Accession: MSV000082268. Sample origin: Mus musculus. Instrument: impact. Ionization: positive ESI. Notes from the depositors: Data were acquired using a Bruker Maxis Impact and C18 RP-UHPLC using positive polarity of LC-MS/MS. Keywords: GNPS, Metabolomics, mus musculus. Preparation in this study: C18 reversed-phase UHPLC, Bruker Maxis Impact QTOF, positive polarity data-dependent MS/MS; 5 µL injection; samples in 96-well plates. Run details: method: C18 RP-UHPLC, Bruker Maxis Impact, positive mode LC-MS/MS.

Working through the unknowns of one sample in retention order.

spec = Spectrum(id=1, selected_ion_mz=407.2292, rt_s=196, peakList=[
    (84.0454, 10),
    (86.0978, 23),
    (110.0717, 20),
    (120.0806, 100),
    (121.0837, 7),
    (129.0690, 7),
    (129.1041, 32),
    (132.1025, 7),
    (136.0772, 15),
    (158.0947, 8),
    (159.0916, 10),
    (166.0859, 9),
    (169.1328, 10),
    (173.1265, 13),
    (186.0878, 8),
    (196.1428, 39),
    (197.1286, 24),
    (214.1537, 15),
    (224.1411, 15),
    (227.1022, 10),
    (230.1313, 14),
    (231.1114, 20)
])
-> Ion formula probably C20H31N4O5+. (p = 0.60).
Peak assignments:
  230.1313 C15H18O2+•
  227.1022 C10H15N2O4+
  224.1411 C13H20O3+•
  197.1286 C10H17N2O2+
  186.0878 C7H12N3O3+
  169.1328 C9H17N2O+
  166.0859 C9H12NO2+
  159.0916 C10H11N2+
  132.1025 C6H14NO2+
  129.0690 C10H9+
  110.0717 C5H8N3+
Chance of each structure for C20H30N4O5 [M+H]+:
  Phe-Gln-Ile, CCC(C)C(NC(=O)C(CCC(N)=O)NC(=O)C(N)Cc1ccccc1)C(=O)O (0.07)
  Gln-Leu-Phe, CC(C)CC(NC(=O)C(N)CCC(N)=O)C(=O)NC(Cc1ccccc1)C(=O)O (0.04)
  Leu-Phe-Gln, CC(C)CC(N)C(=O)NC(Cc1ccccc1)C(=O)NC(CCC(N)=O)C(=O)O (0.04)
  other (0.85)

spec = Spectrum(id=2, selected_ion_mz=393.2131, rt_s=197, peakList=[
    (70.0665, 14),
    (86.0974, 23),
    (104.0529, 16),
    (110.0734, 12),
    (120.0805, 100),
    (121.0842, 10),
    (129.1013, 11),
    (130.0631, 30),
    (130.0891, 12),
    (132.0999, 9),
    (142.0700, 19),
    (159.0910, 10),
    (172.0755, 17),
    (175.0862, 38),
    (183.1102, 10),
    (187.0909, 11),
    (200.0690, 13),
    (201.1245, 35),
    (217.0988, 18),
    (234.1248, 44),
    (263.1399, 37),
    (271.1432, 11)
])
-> Ion C19H29N4O5+, likely [M+H]+ of C19H28N4O5; structure open. Class: Polypeptides. (p = 0.96).
Peak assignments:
  271.1432 C16H19N2O2+
  263.1399 C14H19N2O3+
  234.1248 C12H16N3O2+
  201.1245 C9H17N2O3+
  175.0862 C10H11N2O+
  172.0755 C11H10NO+
  159.0910 C10H11N2+
  86.0974 C5H12N+
Chance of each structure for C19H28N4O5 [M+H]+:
  Asn-Phe-Leu, CC(C)CC(NC(=O)C(Cc1ccccc1)NC(=O)C(N)CC(N)=O)C(=O)O (0.30)
  Asn-Phe-Ile, CCC(C)C(NC(=O)C(Cc1ccccc1)NC(=O)C(N)CC(N)=O)C(=O)O (0.09)
  other (0.61)

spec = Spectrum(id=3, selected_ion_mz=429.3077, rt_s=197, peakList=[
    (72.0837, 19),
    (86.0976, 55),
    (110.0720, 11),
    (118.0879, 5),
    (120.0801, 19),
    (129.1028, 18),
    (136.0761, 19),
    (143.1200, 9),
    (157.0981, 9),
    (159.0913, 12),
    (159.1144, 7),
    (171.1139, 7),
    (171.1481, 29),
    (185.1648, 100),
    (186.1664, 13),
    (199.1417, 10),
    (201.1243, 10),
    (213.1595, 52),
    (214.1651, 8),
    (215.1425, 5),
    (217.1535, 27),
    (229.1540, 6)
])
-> Ion C21H41N4O5+, likely [M+H]+ of C21H40N4O5; structure open. This scan alone may not settle the call. (p = 0.70).
Peak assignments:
  229.1540 C11H21N2O3+
  215.1425 C15H19O+
  213.1595 C11H21N2O2+
  201.1243 C9H17N2O3+
  185.1648 C10H21N2O+
  159.0913 C10H11N2+
  157.0981 C7H13N2O2+
  136.0761 C8H10NO+
  129.1028 C6H13N2O+
  110.0720 C5H8N3+

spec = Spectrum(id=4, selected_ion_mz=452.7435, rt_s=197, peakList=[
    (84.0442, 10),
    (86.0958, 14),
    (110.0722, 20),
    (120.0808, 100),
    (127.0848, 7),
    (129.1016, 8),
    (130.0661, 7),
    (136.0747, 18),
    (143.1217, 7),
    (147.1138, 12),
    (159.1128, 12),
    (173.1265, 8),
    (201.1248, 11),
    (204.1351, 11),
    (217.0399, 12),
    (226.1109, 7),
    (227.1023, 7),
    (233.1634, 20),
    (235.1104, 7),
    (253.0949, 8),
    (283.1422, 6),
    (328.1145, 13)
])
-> Fragments with one fitting formula: 86.0958 C5H12N+, 84.0442 C4H6NO+.

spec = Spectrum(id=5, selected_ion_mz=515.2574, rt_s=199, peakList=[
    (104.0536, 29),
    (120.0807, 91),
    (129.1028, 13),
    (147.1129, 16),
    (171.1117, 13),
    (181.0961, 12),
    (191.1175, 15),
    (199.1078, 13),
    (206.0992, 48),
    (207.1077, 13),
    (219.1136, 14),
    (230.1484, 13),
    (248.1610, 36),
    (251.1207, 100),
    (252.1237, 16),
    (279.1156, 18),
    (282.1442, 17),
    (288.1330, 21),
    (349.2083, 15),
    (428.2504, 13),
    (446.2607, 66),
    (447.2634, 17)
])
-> Fragments with one fitting formula: 147.1129 C6H15N2O2+, 129.1028 C6H13N2O+.

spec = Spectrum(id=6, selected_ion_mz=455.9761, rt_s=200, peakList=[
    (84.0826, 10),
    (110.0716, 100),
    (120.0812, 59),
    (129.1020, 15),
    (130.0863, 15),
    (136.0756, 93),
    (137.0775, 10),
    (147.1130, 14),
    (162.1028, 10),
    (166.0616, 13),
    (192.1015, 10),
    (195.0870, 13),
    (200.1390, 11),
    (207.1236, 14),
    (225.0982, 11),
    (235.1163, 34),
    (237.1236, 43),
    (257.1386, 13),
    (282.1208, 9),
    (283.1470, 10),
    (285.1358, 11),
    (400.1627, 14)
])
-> Fragments with one fitting formula: 147.1130 C6H15N2O2+, 130.0863 C6H12NO2+.

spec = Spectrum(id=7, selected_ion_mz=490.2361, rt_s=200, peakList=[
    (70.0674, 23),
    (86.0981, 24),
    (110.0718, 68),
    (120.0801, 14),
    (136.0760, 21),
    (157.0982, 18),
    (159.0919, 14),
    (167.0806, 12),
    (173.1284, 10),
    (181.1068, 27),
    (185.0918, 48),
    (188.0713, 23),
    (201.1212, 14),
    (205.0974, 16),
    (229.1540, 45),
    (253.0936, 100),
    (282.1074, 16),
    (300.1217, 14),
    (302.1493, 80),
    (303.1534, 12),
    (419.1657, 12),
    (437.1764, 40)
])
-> Fragments with one fitting formula: 159.0919 C10H11N2+, 136.0760 C8H10NO+.

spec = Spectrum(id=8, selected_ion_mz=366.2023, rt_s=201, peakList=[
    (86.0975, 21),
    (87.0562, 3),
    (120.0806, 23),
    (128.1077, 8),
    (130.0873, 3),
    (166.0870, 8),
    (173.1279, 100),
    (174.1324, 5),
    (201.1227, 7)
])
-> Tentatively Ser-Leu-Phe, CC(C)CC(NC(=O)C(N)CO)C(=O)NC(Cc1ccccc1)C(=O)O or a related isomer (C18H27N3O5, [M+H]+). Class: Polypeptides. (p = 0.53).
Peak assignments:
  201.1227 C9H17N2O3+
  173.1279 C8H17N2O2+
  166.0870 C9H12NO2+
  128.1077 C7H14NO+
Chance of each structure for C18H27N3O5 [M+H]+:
  Ser-Leu-Phe, CC(C)CC(NC(=O)C(N)CO)C(=O)NC(Cc1ccccc1)C(=O)O (0.26)
  Ser-Ile-Phe, CCC(C)C(NC(=O)C(N)CO)C(=O)NC(Cc1ccccc1)C(=O)O (0.07)
  other (0.67)

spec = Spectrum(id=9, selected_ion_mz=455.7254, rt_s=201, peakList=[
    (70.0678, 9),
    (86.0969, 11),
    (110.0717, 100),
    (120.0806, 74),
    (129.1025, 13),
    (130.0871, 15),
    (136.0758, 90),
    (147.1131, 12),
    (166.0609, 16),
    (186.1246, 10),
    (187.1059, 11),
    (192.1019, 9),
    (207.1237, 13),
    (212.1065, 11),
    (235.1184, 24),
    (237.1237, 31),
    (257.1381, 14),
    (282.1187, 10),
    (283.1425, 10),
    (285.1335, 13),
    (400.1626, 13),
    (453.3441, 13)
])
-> Fragments with one fitting formula: 147.1131 C6H15N2O2+, 136.0758 C8H10NO+, 130.0871 C6H12NO2+, 129.1025 C6H13N2O+, 86.0969 C5H12N+.

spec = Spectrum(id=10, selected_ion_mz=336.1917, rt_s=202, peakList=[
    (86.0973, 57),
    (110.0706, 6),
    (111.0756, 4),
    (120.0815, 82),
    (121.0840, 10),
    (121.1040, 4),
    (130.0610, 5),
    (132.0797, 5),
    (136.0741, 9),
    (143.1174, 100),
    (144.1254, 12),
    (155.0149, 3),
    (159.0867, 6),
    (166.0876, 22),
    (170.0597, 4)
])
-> Tentatively Gly-Leu-Phe, CC(C)CC(NC(=O)CN)C(=O)NC(Cc1ccccc1)C(=O)O or a related isomer (C17H25N3O4, [M+H]+). (p = 0.52).
Peak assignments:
  170.0597 C11H8NO+
  143.1174 C7H15N2O+
  130.0610 C4H8N3O2+
  110.0706 C5H8N3+
  86.0973 C5H12N+
Chance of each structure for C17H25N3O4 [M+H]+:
  Gly-Leu-Phe, CC(C)CC(NC(=O)CN)C(=O)NC(Cc1ccccc1)C(=O)O (0.20)
  Leu-Gly-Phe, CC(C)CC(N)C(=O)NCC(=O)NC(Cc1ccccc1)C(=O)O (0.06)
  Gly-Ile-Phe, CCC(C)C(NC(=O)CN)C(=O)NC(Cc1ccccc1)C(=O)O (0.06)
  Gly-Phe-Leu, CC(C)CC(NC(=O)C(Cc1ccccc1)NC(=O)CN)C(=O)O (0.03)
  other (0.65)

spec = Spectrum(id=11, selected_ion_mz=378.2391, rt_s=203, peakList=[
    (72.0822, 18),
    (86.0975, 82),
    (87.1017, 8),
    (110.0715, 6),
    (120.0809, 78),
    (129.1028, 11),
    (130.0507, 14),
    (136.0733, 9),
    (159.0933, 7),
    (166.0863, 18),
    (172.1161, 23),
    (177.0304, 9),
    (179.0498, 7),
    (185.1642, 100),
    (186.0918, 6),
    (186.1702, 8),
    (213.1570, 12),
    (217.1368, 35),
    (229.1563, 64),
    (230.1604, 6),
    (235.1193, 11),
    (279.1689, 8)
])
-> Tentatively Val-Ile-Phe, CCC(C)C(NC(=O)C(N)C(C)C)C(=O)NC(Cc1ccccc1)C(=O)O or a related isomer (C20H31N3O4, [M+H]+). Class: Polypeptides. (p = 0.52).
Peak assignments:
  235.1193 C13H17NO3+•
  229.1563 C14H19N3+•
  186.0918 C12H12NO+
  185.1642 C10H21N2O+
  179.0498 C13H7O+
  177.0304 C8H5N2O3+
  166.0863 C9H12NO2+
  130.0507 C5H8NO3+
  129.1028 C6H13N2O+
  110.0715 C5H8N3+
Chance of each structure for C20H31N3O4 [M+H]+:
  Val-Leu-Phe, CC(C)CC(NC(=O)C(N)C(C)C)C(=O)NC(Cc1ccccc1)C(=O)O (0.19)
  Val-Ile-Phe, CCC(C)C(NC(=O)C(N)C(C)C)C(=O)NC(Cc1ccccc1)C(=O)O (0.08)
  other (0.73)

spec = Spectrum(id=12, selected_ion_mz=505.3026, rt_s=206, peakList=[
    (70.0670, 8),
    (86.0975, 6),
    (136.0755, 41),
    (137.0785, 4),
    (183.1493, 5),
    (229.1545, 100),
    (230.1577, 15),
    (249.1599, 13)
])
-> Tentatively CCC(C)C(NC(=O)C1CCCN1C(=O)C(NC(=O)C(N)Cc1ccc(O)cc1)C(C)CC)C(=O)O or a related isomer (C26H40N4O6, [M+H]+). (p = 0.53).
Peak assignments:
  249.1599 C14H21N2O2+
  229.1545 C11H21N2O3+
  183.1493 C10H19N2O+
  136.0755 C8H10NO+

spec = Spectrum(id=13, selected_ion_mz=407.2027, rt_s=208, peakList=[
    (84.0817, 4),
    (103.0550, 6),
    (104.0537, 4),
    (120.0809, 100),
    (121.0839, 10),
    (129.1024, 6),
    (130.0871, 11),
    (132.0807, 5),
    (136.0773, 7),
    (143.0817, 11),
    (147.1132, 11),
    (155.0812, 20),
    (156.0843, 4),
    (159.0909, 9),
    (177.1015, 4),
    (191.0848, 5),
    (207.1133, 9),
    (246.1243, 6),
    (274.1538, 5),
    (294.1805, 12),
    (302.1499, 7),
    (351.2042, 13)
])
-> Fragments with one fitting formula: 159.0909 C10H11N2+, 143.0817 C6H11N2O2+, 132.0807 C9H10N+, 130.0871 C6H12NO2+, 129.1024 C6H13N2O+, 103.0550 C8H7+.

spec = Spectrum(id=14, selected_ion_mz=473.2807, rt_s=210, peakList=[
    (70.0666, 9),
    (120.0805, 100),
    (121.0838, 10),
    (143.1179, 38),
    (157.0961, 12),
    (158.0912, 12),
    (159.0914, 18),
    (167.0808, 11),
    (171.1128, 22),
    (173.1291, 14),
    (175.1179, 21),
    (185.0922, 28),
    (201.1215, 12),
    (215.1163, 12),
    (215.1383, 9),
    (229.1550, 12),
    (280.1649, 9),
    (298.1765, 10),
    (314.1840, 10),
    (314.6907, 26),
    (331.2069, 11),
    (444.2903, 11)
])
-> Ion C22H41N4O5S+, likely [M+H]+ of C22H40N4O5S; structure open. This scan alone may not settle the call. (p = 0.74).
Peak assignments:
  298.1765 C14H24N3O4+
  280.1649 C14H22N3O3+
  229.1550 C11H21N2O3+
  215.1383 C10H19N2O3+
  185.0922 C8H13N2O3+
  173.1291 C8H17N2O2+
  171.1128 C8H15N2O2+
  167.0808 C8H11N2O2+
  159.0914 C10H11N2+
  143.1179 C7H15N2O+

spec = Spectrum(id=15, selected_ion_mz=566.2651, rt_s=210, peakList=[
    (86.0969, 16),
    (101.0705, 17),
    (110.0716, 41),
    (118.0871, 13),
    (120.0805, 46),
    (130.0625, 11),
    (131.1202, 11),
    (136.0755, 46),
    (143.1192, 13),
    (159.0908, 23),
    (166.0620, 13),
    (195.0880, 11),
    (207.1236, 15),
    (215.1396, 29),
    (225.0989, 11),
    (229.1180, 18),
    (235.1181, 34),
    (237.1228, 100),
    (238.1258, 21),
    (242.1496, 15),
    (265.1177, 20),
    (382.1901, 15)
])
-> Fragments with one fitting formula: 118.0871 C5H12NO2+, 101.0705 C4H9N2O+, 86.0969 C5H12N+.

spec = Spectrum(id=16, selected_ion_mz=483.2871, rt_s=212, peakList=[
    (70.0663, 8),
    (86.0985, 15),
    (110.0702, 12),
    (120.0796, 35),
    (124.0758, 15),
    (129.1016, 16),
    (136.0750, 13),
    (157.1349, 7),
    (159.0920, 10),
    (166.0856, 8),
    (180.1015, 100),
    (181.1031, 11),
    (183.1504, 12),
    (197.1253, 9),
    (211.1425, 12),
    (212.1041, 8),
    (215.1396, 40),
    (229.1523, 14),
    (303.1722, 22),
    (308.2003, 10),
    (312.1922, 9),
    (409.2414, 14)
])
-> Fragments with one fitting formula: 159.0920 C10H11N2+, 124.0758 C7H10NO+.

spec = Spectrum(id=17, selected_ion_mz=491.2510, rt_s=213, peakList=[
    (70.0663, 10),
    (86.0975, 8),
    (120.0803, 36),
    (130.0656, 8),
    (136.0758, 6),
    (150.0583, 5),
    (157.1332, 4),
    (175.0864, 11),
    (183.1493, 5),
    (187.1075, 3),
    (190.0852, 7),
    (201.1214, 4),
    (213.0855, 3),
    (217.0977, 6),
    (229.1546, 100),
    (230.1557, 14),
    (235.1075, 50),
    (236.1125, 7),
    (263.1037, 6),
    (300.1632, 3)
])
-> Ion C24H35N4O7+, likely [M+H]+ of C24H34N4O7; structure open. (p = 0.87).
Peak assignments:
  263.1037 C13H15N2O4+
  235.1075 C12H15N2O3+
  229.1546 C11H21N2O3+
  217.0977 C12H13N2O2+
  183.1493 C10H19N2O+
  175.0864 C10H11N2O+
  136.0758 C8H10NO+
  130.0656 C9H8N+
Chance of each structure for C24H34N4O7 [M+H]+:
  CCC(C)C(NC(=O)C1CCCN1C(=O)C(Cc1ccccc1)NC(=O)C(N)CC(=O)O)C(=O)O (in silico) (0.15)
  CC(C)CC(NC(=O)C1CCCN1C(=O)C(Cc1ccccc1)NC(=O)C(N)CC(=O)O)C(=O)O (in silico) (0.06)
  other (0.79)

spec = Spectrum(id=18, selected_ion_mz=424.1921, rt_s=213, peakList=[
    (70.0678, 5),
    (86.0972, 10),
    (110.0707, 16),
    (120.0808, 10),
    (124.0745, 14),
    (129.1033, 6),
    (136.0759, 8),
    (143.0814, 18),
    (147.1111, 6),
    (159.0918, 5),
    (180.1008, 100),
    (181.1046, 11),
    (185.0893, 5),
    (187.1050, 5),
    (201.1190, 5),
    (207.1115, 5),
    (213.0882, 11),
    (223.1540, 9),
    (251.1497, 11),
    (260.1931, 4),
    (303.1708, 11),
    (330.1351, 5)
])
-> Fragments with one fitting formula: 143.0814 C6H11N2O2+, 136.0759 C8H10NO+, 110.0707 C5H8N3+, 86.0972 C5H12N+.

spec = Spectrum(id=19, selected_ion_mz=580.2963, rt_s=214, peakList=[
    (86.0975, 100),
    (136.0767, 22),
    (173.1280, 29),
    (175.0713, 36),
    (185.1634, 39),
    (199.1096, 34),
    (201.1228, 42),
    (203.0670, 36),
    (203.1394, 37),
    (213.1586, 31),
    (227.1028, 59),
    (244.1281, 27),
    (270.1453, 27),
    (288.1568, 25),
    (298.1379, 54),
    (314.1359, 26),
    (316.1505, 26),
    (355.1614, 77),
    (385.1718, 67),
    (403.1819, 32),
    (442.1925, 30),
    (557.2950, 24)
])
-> Not annotated.

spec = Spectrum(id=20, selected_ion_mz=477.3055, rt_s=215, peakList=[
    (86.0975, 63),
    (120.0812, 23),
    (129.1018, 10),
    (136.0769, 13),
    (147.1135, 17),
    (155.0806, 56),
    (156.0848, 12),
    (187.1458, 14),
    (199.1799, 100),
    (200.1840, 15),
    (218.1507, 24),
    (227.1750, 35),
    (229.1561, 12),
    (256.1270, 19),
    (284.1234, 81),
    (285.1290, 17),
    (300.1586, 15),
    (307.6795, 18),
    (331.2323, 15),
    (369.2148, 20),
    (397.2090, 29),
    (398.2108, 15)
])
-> No confident match or formula.

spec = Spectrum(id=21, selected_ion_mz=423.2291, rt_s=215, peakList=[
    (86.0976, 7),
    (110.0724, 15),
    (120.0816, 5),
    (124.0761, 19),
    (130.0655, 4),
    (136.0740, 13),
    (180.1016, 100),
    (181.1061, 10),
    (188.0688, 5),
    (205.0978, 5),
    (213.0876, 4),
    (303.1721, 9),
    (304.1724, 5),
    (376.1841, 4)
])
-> Fragments with one fitting formula: 124.0761 C7H10NO+.

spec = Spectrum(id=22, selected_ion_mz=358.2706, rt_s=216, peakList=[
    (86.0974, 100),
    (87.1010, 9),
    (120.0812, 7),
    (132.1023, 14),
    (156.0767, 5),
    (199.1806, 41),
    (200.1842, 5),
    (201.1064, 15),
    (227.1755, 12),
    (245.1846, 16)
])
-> Tentatively Leu-Leu-Ile, CCC(C)C(NC(=O)C(CC(C)C)NC(=O)C(N)CC(C)C)C(=O)O or a related isomer (C18H35N3O4, [M+H]+). This scan alone may not settle the call. (p = 0.50).
Peak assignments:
  227.1755 C12H23N2O2+
  199.1806 C11H23N2O+
  156.0767 C6H10N3O2+
  132.1023 C6H14NO2+
  86.0974 C5H12N+
Chance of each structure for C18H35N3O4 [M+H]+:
  Leu-leu-leu, CC(C)CC(N)C(=O)NC(CC(C)C)C(=O)NC(CC(C)C)C(=O)O (0.12)
  Leu-Leu-Ile, CCC(C)C(NC(=O)C(CC(C)C)NC(=O)C(N)CC(C)C)C(=O)O (0.03)
  Ile-Ile-Ile, CCC(C)C(N)C(=O)NC(C(=O)NC(C(=O)O)C(C)CC)C(C)CC (0.03)
  other (0.82)
